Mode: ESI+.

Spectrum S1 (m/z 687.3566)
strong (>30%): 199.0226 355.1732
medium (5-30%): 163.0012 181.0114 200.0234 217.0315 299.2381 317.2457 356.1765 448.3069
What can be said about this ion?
Ion formula probably C32H56NaO14+. Class: Organooxygen compounds. tR 4.5 min.
Annotated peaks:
  355.1732 C16H28NaO7+
  317.2457 C19H34NaO2+
  299.2381 C21H31O+
  199.0226 C6H8NaO6+
  181.0114 C6H6NaO5+
  163.0012 C6H4NaO4+

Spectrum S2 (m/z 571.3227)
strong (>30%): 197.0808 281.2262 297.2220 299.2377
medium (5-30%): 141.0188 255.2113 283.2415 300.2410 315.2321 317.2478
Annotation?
Low-mass fragments fit 141.0188 C6H5O4+. tR 4.6 min.

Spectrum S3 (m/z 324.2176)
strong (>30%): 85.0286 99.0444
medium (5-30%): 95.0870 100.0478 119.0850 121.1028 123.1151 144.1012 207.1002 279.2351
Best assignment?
Low-mass fragments fit 99.0444 C5H7O2+, 85.0286 C4H5O2+. Tentative formulas, best first: C18H30NO4+ 0.22. tR 4.6 min.

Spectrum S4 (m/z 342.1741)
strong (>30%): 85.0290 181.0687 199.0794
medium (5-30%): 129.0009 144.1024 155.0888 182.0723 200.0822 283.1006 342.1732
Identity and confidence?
Losses from the precursor: C3H9N to 283.1006. Tentative formulas, best first: C17H28NO4S+ 0.68. The first would be C17H27NO4S as [M+H]+. Under C17H28NO4S+: fragments: 283.1006 C14H19O4S+, 199.0794 C10H15O2S+, 181.0687 C10H13OS+, 155.0888 C9H15S+, 144.1024 C7H14NO2+, 129.0009 C5H5O2S+, 85.0290 C4H5O2+. tR 4.6 min.

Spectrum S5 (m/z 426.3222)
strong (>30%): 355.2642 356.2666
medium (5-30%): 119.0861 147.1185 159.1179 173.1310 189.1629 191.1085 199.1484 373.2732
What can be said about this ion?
[M+NH4]+ of C24H40O5; a weak lead is cholic acid, CC(CCC(=O)O)C1CCC2C3C(O)CC4CC(O)CCC4(C)C3CC(O)C12C or something close to it. Class: Steroids and steroid derivatives. tR 4.6 min.
Chance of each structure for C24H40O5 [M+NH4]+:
  0.20 cholic acid, CC(CCC(=O)O)C1CCC2C3C(O)CC4CC(O)CCC4(C)C3CC(O)C12C
  0.07 avicholic acid, CC(CCC(=O)O)C1C(O)CC2C3C(O)CC4CC(O)CCC4(C)C3CCC21C
  0.05 3a,7a,14a-(OH)3-5b-cholanic acid, CC(CCC(=O)O)C1CCC2(O)C3C(O)CC4CC(O)CCC4(C)C3CCC12C
  0.03 CC(CCC(=O)O)C1CCC2C3C(O)CC4CC(O)CCC4(C)C3C(O)CC12C
  0.03 CC(CCC(=O)O)C1(O)CCC2C3C(O)CC4CC(O)CCC4(C)C3CCC21C
  0.62 not listed
Annotated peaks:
  355.2642 C24H35O2+ (loss of H9NO3)
  199.1484 C15H19+
  159.1179 C12H15+
  119.0861 C9H11+

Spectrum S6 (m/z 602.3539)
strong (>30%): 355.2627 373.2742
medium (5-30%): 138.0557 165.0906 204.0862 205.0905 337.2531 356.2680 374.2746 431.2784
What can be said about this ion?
C30H52NO11+; most likely C30H48O11 as [M+NH4]+. No structure assigned. tR 4.6 min.

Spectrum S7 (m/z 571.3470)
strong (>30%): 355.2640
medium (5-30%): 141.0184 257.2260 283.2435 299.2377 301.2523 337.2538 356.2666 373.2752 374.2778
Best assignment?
Ion formula probably C30H51O10+. The call may need more than this one scan. Much of the strong signal is not assigned to this ion. tR 4.7 min.

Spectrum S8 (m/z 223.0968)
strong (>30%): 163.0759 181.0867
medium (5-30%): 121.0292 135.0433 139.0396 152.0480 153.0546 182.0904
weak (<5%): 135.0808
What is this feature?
Ion formula C12H15O4+; adduct and structure open. Class: Fatty Acyls. tR 4.7 min.
Chance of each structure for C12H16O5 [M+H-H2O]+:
  0.30 CMPF, CCCc1oc(CCC(=O)O)c(C(=O)O)c1C
  0.70 not listed
Annotated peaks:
  181.0867 C10H13O3+ (loss of C2H2O)
  163.0759 C10H11O2+ (loss of C2H4O2)
  153.0546 C8H9O3+ (loss of C4H6O)
  152.0480 C8H8O3+•
  139.0396 C7H7O3+ (loss of C5H8O)
  135.0808 C9H11O+ (loss of C3H4O3)
  121.0292 C7H5O2+ (loss of C5H10O2)

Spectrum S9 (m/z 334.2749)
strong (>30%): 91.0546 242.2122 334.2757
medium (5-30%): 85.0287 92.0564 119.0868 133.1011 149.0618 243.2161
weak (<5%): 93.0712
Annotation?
C21H36NO2+; most likely C21H36NO2 as [M]+. No structure assigned. tR 4.7 min.
Chance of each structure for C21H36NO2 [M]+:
  0.21 C[N+](C)(CCCCCCCCCCCC(=O)O)Cc1ccccc1 (in silico)
  0.79 not listed
Annotated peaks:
  334.2757 C21H36NO2+ precursor
  242.2122 C14H28NO2+ (loss of C7H8)
  133.1011 C10H13+
  119.0868 C9H11+
  91.0546 C7H7+
  85.0287 C4H5O2+

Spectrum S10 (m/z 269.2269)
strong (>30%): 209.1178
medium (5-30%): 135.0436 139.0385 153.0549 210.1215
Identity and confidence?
Ion formula probably C20H29+. The call may need more than this one scan. Much of the strong signal is not assigned to this ion. tR 4.7 min.

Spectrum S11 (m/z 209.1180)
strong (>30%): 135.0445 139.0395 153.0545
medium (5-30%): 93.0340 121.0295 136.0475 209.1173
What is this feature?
C12H17O3+; most likely C12H16O3 as [M+H]+. No structure assigned. tR 4.8 min.
Annotated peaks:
  209.1173 C12H17O3+ precursor
  153.0545 C8H9O3+ (loss of C4H8)
  139.0395 C7H7O3+ (loss of C5H10)
  135.0445 C8H7O2+ (loss of C4H10O)
  121.0295 C7H5O2+ (loss of C5H12O)
  93.0340 C6H5O+ (loss of C6H12O2)

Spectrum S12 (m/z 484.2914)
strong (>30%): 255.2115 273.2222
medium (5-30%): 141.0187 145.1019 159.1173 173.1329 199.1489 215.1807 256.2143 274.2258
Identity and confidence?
Likely Androsterone glucuronide, CC12CCC3C(CCC4CC(OC5OC(C(=O)O)C(O)C(O)C5O)CCC43C)C1CCC2=O or a close isomer (C25H38O8, [M+NH4]+). Class: Steroids and steroid derivatives. tR 4.8 min.
Chance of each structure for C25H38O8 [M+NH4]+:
  0.75 Androsterone glucuronide, CC12CCC3C(CCC4CC(OC5OC(C(=O)O)C(O)C(O)C5O)CCC43C)C1CCC2=O
  0.05 5alpha-dihydrotestosterone 17-O-(beta-glucuronate), CC12CCC(=O)CC1CCC1C2CCC2(C)C(OC3OC(C(=O)O)C(O)C(O)C3O)CCC12
  0.20 not listed
Annotated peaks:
  273.2222 C19H29O+
  255.2115 C19H27+
  215.1807 C16H23+
  199.1489 C15H19+
  173.1329 C13H17+
  159.1173 C12H15+
  145.1019 C11H13+
  141.0187 C6H5O4+

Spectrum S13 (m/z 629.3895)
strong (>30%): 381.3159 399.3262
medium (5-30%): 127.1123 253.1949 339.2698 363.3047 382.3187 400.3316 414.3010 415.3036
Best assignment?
Ion formula probably C33H57O11+. Much of the strong signal is not assigned to this ion. tR 4.9 min.

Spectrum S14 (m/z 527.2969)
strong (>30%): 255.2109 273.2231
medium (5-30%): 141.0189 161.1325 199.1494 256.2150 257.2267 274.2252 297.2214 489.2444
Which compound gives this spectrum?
Low-mass fragments fit 161.1325 C12H17+, 141.0189 C6H5O4+. Tentative formulas, best first: C26H43N2O9+ 0.31. tR 4.9 min.

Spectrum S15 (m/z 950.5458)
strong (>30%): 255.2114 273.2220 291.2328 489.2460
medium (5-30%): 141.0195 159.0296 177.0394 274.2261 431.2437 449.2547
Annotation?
[2M+NH4]+ of C25H38O8; a weak lead is Androsterone glucuronide, CC12CCC3C(CCC4CC(OC5OC(C(=O)O)C(O)C(O)C5O)CCC43C)C1CCC2=O or something close to it. Another ion of the same compound would help confirm this. tR 4.9 min.
Annotated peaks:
  489.2460 C37H31N+•
  449.2547 C25H37O7+
  431.2437 C25H35O6+
  291.2328 C19H31O2+
  273.2220 C19H29O+
  255.2114 C19H27+
  177.0394 C6H9O6+
  159.0296 C6H7O5+
  141.0195 C6H5O4+

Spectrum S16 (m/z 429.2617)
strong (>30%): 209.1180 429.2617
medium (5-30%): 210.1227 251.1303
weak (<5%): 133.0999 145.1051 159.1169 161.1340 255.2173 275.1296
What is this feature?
Ion formula probably C24H38NaO5+. tR 4.9 min.
Annotated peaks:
  429.2617 C24H38NaO5+ precursor
  275.1296 C16H19O4+ (loss of C8H19NaO)
  209.1180 C12H17O3+
  159.1169 C12H15+

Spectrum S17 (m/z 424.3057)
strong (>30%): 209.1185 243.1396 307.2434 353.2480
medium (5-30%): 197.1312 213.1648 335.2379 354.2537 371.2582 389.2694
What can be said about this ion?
[M+NH4]+ of C24H38O5, probably 3-alpha-7-beta-12-keto, CC(CCC(=O)O)C1CCC2C3C(O)CC4CC(O)CCC4(C)C3CC(=O)C12C. Class: Steroids and steroid derivatives. tR 4.9 min.
Chance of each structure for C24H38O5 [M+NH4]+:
  0.78 3-alpha-7-beta-12-keto, CC(CCC(=O)O)C1CCC2C3C(O)CC4CC(O)CCC4(C)C3CC(=O)C12C
  0.22 not listed
Annotated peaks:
  389.2694 C24H37O4+ (loss of H2O + NH3)
  371.2582 C24H35O3+ (loss of 2 H2O + NH3)
  353.2480 C24H33O2+ (loss of H9NO3)
  335.2379 C24H31O+ (loss of H11NO4)
  307.2434 C23H31+ (loss of CH11NO5)
  213.1648 C16H21+
  209.1185 C12H17O3+

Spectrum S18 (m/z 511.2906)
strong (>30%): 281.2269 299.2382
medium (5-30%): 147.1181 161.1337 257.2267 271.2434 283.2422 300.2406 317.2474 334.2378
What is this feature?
[M+H]+ of C27H42O9; a weak lead is 17alpha-hydroxypregnanolone glucuronide, CC(=O)C1(O)CCC2C3CCC4CC(OC5OC(C(=O)O)C(O)C(O)C5O)CCC4(C)C3CCC21C or something close to it. Class: Steroids and steroid derivatives. tR 5.0 min.
Chance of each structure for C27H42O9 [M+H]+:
  0.41 17alpha-hydroxypregnanolone glucuronide, CC(=O)C1(O)CCC2C3CCC4CC(OC5OC(C(=O)O)C(O)C(O)C5O)CCC4(C)C3CCC21C
  0.06 CC12CCC(O)CC1CCC1C2CCC2(C)C(C(=O)COC3OC(C(=O)O)C(O)C(O)C3O)CCC12
  0.53 not listed
Annotated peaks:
  317.2474 C21H33O2+ (loss of C6H10O7)
  299.2382 C21H31O+
  283.2422 C21H31+
  281.2269 C21H29+
  271.2434 C20H31+
  257.2267 C19H29+
  161.1337 C12H17+
  147.1181 C11H15+

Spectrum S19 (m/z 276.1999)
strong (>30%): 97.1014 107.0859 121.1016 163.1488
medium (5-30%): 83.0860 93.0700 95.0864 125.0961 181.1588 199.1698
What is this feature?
Tentative formulas, best first: C14H30NO2S+ 0.85. The first would be C14H29NO2S as [M+H]+. Under C14H30NO2S+: fragments: 199.1698 C12H23O2+, 181.1588 C12H21O+, 163.1488 C12H19+, 125.0961 C8H13O+, 121.1016 C9H13+, 107.0859 C8H11+, 97.1014 C7H13+, 95.0864 C7H11+, 93.0700 C7H9+, 83.0860 C6H11+. tR 5.0 min.

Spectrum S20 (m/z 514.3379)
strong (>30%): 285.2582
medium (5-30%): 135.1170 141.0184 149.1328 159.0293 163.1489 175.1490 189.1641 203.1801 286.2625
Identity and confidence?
[M+NH4]+ of C27H44O8; a weak lead is Pregnanediol glucuronide, CC(O)C1CCC2C3CCC4CC(OC5OC(C(=O)O)C(O)C(O)C5O)CCC4(C)C3CCC12C or something close to it. Class: Steroids and steroid derivatives. tR 5.1 min.
Chance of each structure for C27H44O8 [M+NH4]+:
  0.57 Pregnanediol glucuronide, CC(O)C1CCC2C3CCC4CC(OC5OC(C(=O)O)C(O)C(O)C5O)CCC4(C)C3CCC12C
  0.04 CC(O)C1CCC2C3CCC4CC(OC5C(O)OC(C(=O)O)C(O)C5O)CCC4(C)C3CCC12C
  0.03 CC1CC2CC(OC3OC(C(=O)O)C(O)C(O)C3O)CCC2(C)C2CCC3(C)C(CCC3(C)O)C12
  0.03 CC(OC1OC(C(=O)O)C(O)C(O)C1O)C1CCC2C3CCC4CC(O)CCC4(C)C3CCC12C (in silico)
  0.33 not listed
Annotated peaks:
  285.2582 C21H33+
  203.1801 C15H23+
  189.1641 C14H21+
  175.1490 C13H19+
  163.1489 C12H19+
  159.0293 C6H7O5+
  149.1328 C11H17+
  141.0184 C6H5O4+
  135.1170 C10H15+

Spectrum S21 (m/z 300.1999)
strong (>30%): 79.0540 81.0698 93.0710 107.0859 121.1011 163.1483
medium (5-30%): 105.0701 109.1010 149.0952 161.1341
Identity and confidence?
Ion formula probably C16H30NO2S+. tR 5.1 min.
Annotated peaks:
  163.1483 C12H19+ (loss of C4H11NO2S)
  121.1011 C9H13+ (loss of C7H17NO2S)
  109.1010 C8H13+ (loss of C8H17NO2S)
  107.0859 C8H11+ (loss of C8H19NO2S)
  105.0701 C8H9+ (loss of C8H21NO2S)
  93.0710 C7H9+
  81.0698 C6H9+
  79.0540 C6H7+

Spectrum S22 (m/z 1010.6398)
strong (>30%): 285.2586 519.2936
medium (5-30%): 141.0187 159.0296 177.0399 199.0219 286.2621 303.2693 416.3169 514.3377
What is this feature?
C54H92NO16+; most likely C27H44O8 as [2M+NH4]+. No structure assigned. Class: Steroids and steroid derivatives. Another ion of the same compound would help confirm this. tR 5.1 min.
Annotated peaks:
  519.2936 C39H37N+•
  514.3377 C27H48NO8+
  416.3169 C26H42NO3+
  303.2693 C21H35O+
  285.2586 C21H33+
  177.0399 C6H9O6+
  159.0296 C6H7O5+
  141.0187 C6H5O4+

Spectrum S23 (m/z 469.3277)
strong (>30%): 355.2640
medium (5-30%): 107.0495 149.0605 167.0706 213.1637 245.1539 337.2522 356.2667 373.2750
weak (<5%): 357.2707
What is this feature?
Tentative formulas, best first: C25H45N2O6+ 0.57. Under C25H45N2O6+: main product ions: 373.2750 C24H37O3+, 355.2640 C24H35O2+, 337.2522 C24H33O+, 245.1539 C16H21O2+, 213.1637 C16H21+, 167.0706 C9H11O3+, 149.0605 C9H9O2+, 107.0495 C7H7O+. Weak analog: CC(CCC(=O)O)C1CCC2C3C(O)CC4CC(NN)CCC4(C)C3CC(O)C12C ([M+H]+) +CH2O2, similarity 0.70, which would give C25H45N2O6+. tR 5.2 min.

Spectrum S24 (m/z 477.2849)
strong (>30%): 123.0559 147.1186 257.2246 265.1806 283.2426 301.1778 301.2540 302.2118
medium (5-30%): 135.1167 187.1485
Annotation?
Ion formula probably C27H41O7+. tR 5.3 min.

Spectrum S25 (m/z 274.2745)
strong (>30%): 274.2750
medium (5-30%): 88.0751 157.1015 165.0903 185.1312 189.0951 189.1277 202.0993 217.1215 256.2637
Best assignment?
Ion formula C16H36NO2+; adduct and structure open. tR 5.3 min.

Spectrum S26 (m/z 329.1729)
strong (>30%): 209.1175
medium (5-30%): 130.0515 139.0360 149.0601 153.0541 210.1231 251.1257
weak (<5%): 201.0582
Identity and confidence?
Ion formula probably C18H26NaO4+. tR 5.5 min.
Annotated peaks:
  251.1257 C12H20NaO4+ (loss of C6H6)
  209.1175 C12H17O3+ (loss of C6H9NaO)
  153.0541 C8H9O3+ (loss of C10H17NaO)
  149.0601 C9H9O2+ (loss of C9H17NaO2)
  139.0360 C5H8NaO3+ (loss of C13H18O)

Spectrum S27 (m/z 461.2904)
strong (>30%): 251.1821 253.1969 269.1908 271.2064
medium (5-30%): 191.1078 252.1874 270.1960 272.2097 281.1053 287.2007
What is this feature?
Ion formula probably C27H41O6+. Class: Steroids and steroid derivatives. tR 5.5 min.
Annotated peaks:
  287.2007 C19H27O2+ (loss of C8H14O4)
  271.2064 C19H27O+ (loss of C8H14O5)
  269.1908 C19H25O+ (loss of C8H16O5)
  253.1969 C19H25+
  191.1078 C12H15O2+

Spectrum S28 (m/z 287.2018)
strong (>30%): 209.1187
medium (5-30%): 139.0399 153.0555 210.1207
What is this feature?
Ion formula probably C19H27O2+. The call may need more than this one scan. Much of the strong signal is not assigned to this ion. tR 5.5 min.

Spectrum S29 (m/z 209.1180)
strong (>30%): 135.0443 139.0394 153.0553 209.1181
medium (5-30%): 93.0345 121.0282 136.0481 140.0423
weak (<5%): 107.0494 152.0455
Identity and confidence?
C12H17O3+; most likely C12H16O3 as [M+H]+. No structure assigned. tR 5.5 min.
Annotated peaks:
  209.1181 C12H17O3+ precursor
  153.0553 C8H9O3+ (loss of C4H8)
  139.0394 C7H7O3+ (loss of C5H10)
  135.0443 C8H7O2+ (loss of C4H10O)
  121.0282 C7H5O2+ (loss of C5H12O)
  107.0494 C7H7O+ (loss of C5H10O2)
  93.0345 C6H5O+ (loss of C6H12O2)

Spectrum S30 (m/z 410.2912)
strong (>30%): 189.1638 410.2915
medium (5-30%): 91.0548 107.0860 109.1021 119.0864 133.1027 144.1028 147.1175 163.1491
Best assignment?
C23H40NO5+; most likely C23H39NO5 as [M+H]+. No structure assigned. tR 5.5 min.
Annotated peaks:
  410.2915 C23H40NO5+ precursor
  189.1638 C14H21+
  163.1491 C12H19+
  147.1175 C11H15+
  144.1028 C7H14NO2+
  119.0864 C9H11+
  109.1021 C8H13+
  107.0860 C8H11+
  91.0548 C7H7+

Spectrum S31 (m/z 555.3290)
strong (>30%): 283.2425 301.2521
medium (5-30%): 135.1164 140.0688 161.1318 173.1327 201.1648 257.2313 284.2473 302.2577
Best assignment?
C28H47N2O9+; most likely C28H43NO9 as [M+NH4]+. No structure assigned. tR 5.6 min.

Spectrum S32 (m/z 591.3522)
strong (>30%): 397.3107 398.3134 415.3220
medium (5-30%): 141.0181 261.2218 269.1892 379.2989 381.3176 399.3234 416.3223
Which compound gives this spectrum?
Ion formula probably C33H51O9+. Class: Steroids and steroid derivatives. tR 5.6 min.
Annotated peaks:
  415.3220 C27H43O3+ (loss of C6H8O6)
  397.3107 C27H41O2+ (loss of C6H10O7)
  381.3176 C27H41O+
  261.2218 C18H29O+
  141.0181 C6H5O4+

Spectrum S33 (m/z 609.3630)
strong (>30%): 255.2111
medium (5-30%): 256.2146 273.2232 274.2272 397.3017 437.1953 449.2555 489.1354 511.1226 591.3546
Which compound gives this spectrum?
C33H53O10+; most likely C33H52O10 as [M+H]+. No structure assigned. Class: Steroids and steroid derivatives. tR 5.8 min.
Annotated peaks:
  591.3546 C33H51O9+ (loss of H2O)
  449.2555 C25H37O7+ (loss of C8H16O3)
  273.2232 C19H29O+
  255.2111 C19H27+

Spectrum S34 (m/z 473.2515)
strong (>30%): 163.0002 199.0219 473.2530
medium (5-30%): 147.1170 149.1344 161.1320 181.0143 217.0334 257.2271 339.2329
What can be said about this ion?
C25H38NaO7+; most likely C25H38O7 as [M+Na]+. No structure assigned. tR 6.1 min.
Chance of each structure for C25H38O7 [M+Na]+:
  0.50 CC12C=CCC1C1CCC3CC(OC4OC(C(=O)O)C(O)C(O)C4O)CCC3(C)C1CC2
  0.50 not listed
Annotated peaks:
  473.2530 C25H38NaO7+ precursor
  339.2329 C23H31O2+ (loss of C2H7NaO5)
  257.2271 C19H29+
  217.0334 C6H10NaO7+
  199.0219 C6H8NaO6+
  181.0143 C8H5O5+
  163.0002 C6H4NaO4+
  161.1320 C12H17+
  147.1170 C11H15+

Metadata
Organism or sample type: Homo sapiens
Mass spectrometer: maXis
Clinical group: pregnant
Treatment: before probiotic supplement
Material: urine
Method: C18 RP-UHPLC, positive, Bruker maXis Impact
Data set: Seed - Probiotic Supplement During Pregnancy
